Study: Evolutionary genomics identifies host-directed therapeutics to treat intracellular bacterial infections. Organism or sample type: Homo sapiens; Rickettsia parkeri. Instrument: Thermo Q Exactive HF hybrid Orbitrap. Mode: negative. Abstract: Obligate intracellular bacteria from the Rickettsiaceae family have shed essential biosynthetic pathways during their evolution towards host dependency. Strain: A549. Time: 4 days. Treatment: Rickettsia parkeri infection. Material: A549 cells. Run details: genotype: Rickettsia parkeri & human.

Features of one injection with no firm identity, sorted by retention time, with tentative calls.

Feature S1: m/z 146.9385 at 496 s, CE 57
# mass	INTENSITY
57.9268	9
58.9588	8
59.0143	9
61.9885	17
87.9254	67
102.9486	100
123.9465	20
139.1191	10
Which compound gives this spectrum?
Likely inorganic or metal-containing ion. Estimated probability 0.80.

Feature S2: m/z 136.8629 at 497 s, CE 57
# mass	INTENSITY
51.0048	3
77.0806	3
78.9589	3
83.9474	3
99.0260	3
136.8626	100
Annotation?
Likely inorganic or metal-containing ion. A better scan would help confirm this. Estimated probability 0.78.

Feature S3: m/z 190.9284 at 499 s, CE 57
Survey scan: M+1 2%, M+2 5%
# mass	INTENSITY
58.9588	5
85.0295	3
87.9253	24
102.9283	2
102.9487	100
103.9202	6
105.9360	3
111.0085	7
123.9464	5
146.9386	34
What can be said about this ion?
Likely inorganic or metal-containing ion. Estimated probability 0.80.

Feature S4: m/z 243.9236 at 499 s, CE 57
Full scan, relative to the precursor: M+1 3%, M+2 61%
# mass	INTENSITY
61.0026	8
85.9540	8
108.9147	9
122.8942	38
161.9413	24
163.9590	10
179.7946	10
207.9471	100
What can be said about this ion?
Likely inorganic or metal-containing ion. Estimated probability 0.80.

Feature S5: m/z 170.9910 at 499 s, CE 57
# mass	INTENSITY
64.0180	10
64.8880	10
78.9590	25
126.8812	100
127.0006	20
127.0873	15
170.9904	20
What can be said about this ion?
Composition C4H2F3O4-; not identified further. A better scan would help confirm this. Some main peaks are unassigned, so the spectrum may be mixed.

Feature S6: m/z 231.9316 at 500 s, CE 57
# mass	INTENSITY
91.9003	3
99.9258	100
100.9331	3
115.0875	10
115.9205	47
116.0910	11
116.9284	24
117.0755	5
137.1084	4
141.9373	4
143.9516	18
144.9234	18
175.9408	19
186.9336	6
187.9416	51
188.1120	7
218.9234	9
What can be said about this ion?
Likely inorganic or metal-containing ion. Estimated probability 0.80.

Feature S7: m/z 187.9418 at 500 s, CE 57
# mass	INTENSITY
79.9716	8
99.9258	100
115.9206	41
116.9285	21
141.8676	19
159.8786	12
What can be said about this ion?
Likely inorganic or metal-containing ion. Estimated probability 0.80.

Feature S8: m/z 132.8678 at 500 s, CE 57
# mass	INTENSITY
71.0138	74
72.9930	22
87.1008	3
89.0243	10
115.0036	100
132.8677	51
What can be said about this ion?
No confident match or formula. The spectrum may be mixed.

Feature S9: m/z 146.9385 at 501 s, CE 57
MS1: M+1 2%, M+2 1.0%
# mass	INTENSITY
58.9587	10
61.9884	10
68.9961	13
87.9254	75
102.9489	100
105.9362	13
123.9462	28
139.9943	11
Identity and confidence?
Likely inorganic or metal-containing ion. Estimated probability 0.80.

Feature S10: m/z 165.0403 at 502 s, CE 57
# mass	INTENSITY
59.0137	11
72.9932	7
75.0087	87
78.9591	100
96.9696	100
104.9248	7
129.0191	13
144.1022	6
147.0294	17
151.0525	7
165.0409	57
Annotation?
Composition C5H9O6-; not identified further. The spectrum may be mixed.

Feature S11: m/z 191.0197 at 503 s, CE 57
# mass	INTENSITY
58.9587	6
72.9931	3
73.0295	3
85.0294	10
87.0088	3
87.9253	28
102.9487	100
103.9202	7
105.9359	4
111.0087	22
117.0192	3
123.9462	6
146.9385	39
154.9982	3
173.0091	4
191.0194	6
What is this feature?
Composition C6H7O7-; not identified further. Some main peaks are unassigned, so the spectrum may be mixed. The spectrum may be mixed.

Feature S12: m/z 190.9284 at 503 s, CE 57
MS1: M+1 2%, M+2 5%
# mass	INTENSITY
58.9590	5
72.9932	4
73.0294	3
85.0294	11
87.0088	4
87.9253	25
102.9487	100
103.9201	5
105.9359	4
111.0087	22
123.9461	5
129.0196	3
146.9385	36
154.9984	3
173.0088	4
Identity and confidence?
Likely inorganic or metal-containing ion. Estimated probability 0.80.

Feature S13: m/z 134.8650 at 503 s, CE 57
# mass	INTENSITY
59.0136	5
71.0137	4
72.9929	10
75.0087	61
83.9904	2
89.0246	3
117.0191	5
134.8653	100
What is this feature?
No confident match or formula. The spectrum may be mixed.

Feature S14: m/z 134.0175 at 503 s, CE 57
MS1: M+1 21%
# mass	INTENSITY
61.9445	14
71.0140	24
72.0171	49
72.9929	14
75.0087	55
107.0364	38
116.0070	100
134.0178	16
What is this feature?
Composition C4H5O5-; not identified further. The selected precursor is its M+1 isotope peak.

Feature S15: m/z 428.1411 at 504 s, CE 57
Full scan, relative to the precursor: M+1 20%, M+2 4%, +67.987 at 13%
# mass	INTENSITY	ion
59.0137	45	C2H3O2-
71.0102	7
71.0141	25	C3H3O2-
89.0245	34	C3H5O3-
101.0245	20	C4H5O3-
113.0244	10	C5H5O3-
119.0348	25	C4H7O4-
172.0643	4
179.0558	100	C6H11O6-
214.0763	6
220.8556	5
221.0667	13	C8H13O7-
263.0782	40
281.0875	12	C10H17O9-
302.7167	5
Which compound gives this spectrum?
Tentatively Gal.beta.1-4GlcNAc, CC(=O)NC1C(O)OC(CO)C(OC2OC(CO)C(O)C(O)C2O)C1O or a related isomer (C14H25NO11, [M+HCOO]-). Likely class: Organooxygen compounds. Estimated probability 0.55.
Chance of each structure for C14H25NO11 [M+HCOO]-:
Gal.beta.1-4GlcNAc, CC(=O)NC1C(O)OC(CO)C(OC2OC(CO)C(O)C(O)C2O)C1O (0.55)
beta-Galf-(1->4)-GlcpNAc, CC(=O)NC1C(O)OC(CO)C(OC2OC(C(O)CO)C(O)C2O)C1O (0.08)
Glycan Lacto-N-biose, CC(=O)NC1C(O)OC(CO)C(O)C1OC1OC(CO)C(O)C(O)C1O (0.07)
PNALA, CC(=O)NC(C=O)C(O)C(OC1OC(CO)C(O)C(O)C1O)C(O)CO (0.07)
beta-Galp-(1->6)-GlcNAcp, CC(=O)NC1C(O)OC(COC2OC(CO)C(O)C(O)C2O)C(O)C1O (0.07)
none of these (0.16)
